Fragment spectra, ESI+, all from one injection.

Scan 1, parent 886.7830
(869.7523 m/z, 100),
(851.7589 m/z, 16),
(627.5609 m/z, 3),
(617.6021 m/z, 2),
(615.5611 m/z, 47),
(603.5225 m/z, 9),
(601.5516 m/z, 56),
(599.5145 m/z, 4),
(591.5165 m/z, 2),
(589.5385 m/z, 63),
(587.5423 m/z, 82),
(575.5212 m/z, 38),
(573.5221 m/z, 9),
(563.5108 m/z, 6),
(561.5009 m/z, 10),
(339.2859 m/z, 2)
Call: Tentative composition C56H104NO6+. Retention 27.3 min.

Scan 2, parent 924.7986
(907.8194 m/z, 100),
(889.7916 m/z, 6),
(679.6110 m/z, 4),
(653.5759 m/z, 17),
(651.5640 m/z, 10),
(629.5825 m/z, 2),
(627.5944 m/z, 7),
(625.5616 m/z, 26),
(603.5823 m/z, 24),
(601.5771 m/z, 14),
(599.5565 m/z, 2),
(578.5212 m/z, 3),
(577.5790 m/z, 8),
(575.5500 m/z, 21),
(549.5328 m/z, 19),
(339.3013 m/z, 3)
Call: Tentative composition C59H106NO6+. This scan alone may not settle the call. Retention 27.4 min.

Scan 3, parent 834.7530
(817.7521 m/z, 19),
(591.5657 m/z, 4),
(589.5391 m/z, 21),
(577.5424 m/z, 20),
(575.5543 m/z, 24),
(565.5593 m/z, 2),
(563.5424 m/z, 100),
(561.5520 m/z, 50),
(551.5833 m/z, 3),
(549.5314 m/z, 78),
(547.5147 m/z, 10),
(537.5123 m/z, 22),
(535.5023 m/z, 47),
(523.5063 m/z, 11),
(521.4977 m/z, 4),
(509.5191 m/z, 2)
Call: Tentative composition C52H100NO6+. Retention 27.4 min.

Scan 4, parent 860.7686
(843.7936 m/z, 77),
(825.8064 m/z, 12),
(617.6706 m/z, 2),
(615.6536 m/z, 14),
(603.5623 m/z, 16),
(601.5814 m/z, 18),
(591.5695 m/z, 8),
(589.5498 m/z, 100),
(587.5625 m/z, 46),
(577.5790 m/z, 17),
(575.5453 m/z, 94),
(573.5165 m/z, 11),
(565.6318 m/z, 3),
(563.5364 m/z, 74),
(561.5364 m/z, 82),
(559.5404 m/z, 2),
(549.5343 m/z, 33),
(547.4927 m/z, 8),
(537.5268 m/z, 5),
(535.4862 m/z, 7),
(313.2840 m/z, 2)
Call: Tentative composition C54H102NO6+. Retention 27.4 min.

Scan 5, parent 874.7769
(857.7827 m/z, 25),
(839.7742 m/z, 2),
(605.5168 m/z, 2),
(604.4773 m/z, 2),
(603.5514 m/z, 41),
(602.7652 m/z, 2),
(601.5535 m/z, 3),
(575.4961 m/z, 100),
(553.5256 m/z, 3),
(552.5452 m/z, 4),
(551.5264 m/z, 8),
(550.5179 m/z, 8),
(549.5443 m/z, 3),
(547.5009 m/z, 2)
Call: Tentative composition C55H102NO6+. What was isolated is the M+2 isotope of that ion. Retention 27.4 min.

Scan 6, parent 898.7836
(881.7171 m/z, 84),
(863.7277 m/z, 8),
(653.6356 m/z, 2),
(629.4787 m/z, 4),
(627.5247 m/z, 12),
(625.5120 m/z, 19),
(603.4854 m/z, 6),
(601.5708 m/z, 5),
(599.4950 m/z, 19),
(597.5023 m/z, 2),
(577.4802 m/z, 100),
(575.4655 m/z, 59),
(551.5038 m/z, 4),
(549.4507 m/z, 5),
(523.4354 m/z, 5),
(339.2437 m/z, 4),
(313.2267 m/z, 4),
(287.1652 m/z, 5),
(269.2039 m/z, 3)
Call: Tentative composition C57H104NO6+. Retention 27.4 min.
Assigned peaks: 287.1652 = C18H23O3+; 523.4354 = C32H59O5+; 549.4507 = C34H61O5+; 575.4655 = C36H63O5+; 577.4802 = C36H65O5+

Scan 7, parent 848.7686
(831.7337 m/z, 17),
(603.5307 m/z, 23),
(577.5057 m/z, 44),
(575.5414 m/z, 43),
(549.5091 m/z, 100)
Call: Tentative composition C53H102NO6+. Retention 27.4 min.
Assigned peaks: 575.5414 = C38H71O3+; 577.5057 = C36H67NO4+•

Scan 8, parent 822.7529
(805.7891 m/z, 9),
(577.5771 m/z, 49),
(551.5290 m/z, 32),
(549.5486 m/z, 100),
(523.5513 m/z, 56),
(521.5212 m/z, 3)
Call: Tentative composition C51H100NO6+. Retention 27.5 min.

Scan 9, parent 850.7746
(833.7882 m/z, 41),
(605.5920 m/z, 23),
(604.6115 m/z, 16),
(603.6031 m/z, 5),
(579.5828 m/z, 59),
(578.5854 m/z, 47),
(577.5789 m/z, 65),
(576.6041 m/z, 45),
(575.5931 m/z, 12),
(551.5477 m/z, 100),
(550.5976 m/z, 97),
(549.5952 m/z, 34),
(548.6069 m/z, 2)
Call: Tentative composition C53H102NO6+. What was isolated is the M+2 isotope of that ion. Retention 27.5 min.

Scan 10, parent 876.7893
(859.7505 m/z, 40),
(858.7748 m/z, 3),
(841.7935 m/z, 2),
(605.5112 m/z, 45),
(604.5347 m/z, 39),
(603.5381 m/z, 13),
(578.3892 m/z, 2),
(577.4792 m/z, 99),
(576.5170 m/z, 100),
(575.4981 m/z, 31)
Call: Tentative composition C55H104NO6+. What was isolated is the M+2 isotope of that ion. Retention 27.5 min.

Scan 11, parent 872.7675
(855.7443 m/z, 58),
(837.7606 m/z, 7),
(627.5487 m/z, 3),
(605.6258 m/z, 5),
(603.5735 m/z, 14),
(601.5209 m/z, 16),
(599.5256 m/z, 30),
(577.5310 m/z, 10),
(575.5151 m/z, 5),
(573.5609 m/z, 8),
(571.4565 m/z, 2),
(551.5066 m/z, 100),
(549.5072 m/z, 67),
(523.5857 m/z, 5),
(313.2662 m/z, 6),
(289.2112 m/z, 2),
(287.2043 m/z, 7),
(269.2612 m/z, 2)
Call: Tentative composition C55H102NO6+. This scan alone may not settle the call. Retention 27.5 min.
Assigned peaks: 551.5066 = C38H65NO+•; 573.5609 = C39H73O2+; 599.5256 = C36H71O6+; 601.5209 = C39H69O4+; 855.7443 = C55H99O6+

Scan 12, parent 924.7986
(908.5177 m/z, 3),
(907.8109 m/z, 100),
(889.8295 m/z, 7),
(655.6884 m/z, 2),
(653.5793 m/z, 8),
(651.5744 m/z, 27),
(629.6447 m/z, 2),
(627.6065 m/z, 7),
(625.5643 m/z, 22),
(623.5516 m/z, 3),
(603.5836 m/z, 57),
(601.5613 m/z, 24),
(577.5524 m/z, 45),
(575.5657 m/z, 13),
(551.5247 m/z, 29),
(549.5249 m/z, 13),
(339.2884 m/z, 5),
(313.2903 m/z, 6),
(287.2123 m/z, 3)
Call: Tentative composition C59H106NO6+. Retention 27.5 min.

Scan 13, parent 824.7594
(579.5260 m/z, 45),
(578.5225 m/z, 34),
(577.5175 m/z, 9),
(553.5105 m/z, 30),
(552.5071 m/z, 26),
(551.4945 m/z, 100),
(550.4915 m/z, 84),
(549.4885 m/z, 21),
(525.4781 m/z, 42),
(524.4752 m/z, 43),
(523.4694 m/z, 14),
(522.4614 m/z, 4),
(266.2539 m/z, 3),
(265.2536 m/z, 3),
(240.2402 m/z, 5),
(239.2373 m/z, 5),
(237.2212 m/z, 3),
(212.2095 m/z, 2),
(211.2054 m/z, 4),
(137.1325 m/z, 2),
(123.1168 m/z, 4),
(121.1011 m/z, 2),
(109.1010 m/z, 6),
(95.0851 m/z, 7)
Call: Composition C51H100NO6+; not identified further. What was isolated is the M+2 isotope of that ion. Retention 27.5 min.

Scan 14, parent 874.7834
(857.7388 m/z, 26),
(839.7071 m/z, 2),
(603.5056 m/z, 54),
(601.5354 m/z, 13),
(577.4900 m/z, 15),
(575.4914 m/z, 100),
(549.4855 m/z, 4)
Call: Tentative composition C55H104NO6+. Retention 27.5 min.

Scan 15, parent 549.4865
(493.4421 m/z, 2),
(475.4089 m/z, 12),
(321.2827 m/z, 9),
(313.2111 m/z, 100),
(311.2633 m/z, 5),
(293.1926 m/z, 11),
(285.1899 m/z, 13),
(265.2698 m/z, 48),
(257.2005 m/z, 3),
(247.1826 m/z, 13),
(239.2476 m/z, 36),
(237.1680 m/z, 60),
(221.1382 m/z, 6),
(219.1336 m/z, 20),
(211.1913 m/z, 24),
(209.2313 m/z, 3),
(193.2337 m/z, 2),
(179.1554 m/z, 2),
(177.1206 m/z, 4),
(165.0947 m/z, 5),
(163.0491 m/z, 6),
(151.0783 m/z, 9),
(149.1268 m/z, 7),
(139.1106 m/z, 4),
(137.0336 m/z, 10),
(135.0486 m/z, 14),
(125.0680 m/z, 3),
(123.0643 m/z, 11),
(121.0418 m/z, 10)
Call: Composition C35H65O4+; not identified further. This scan alone may not settle the call. Some main peaks are unassigned, so the spectrum may be mixed. Retention 27.6 min.

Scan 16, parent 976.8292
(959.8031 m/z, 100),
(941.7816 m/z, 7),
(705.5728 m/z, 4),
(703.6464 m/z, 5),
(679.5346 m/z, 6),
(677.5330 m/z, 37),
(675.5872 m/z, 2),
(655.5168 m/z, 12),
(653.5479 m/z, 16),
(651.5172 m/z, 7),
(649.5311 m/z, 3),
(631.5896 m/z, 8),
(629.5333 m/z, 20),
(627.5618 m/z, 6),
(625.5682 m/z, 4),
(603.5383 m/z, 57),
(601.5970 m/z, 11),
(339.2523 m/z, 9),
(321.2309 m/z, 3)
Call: Tentative composition C63H110NO6+. Likely class: Glycerolipids. Retention 27.6 min.
Assigned peaks: 339.2523 = C20H35O4+; 603.5383 = C42H69NO+•; 653.5479 = C43H73O4+; 655.5168 = C41H69NO5+•; 959.8031 = C63H107O6+

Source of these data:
Organism or sample type: Homo sapiens
Mass spectrometer: LTQ Orbitrap Velos
Time: 24 h post infection
Method: positive ion mode lipidomics, LC-MS/MS
Treatment: mock infection
Strain: Huh7 cell line
Material: cultured cells (lipid extract)
Study: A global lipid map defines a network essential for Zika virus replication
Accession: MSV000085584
